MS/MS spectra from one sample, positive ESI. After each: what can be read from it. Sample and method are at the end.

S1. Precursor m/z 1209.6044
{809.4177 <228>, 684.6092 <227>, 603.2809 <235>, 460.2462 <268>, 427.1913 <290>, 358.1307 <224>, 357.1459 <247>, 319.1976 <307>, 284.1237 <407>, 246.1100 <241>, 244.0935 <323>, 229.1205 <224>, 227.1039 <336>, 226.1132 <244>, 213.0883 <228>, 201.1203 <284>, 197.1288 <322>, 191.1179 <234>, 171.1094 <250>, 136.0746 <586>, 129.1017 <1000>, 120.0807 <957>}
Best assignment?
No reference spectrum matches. Formula: undetermined. Observed at 7.0 min.

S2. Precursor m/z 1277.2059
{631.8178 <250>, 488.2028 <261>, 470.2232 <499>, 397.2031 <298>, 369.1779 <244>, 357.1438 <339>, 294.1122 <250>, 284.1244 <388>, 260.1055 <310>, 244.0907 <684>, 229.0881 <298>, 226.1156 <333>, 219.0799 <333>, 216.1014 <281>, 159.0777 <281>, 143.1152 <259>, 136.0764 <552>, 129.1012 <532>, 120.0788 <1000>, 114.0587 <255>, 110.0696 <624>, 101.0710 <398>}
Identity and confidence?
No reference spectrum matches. Formula: undetermined. Small ions: 136.0764 C8H10NO+, 101.0710 C4H9N2O+. Commonly read as 136.0764 (tyrosine immonium), though other structures fit. Observed at 7.0 min.

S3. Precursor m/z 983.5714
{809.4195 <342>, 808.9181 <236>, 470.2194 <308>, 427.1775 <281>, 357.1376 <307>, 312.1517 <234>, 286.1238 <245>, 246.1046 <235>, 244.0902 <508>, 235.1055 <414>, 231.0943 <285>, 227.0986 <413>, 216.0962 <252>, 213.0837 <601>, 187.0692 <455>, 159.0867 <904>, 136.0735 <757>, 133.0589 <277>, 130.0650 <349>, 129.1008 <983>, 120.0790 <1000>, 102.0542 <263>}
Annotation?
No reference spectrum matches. Formula: undetermined. Small ions: 130.0650 C9H8N+, 102.0542 C4H8NO2+. Commonly read as 130.0650 (indole methylene), though other structures fit. Observed at 7.0 min.

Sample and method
Source: Homo sapiens
MS platform: maXis
Material: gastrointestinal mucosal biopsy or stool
Method: aqueous extract, maXis
Project: Human dataset
Repository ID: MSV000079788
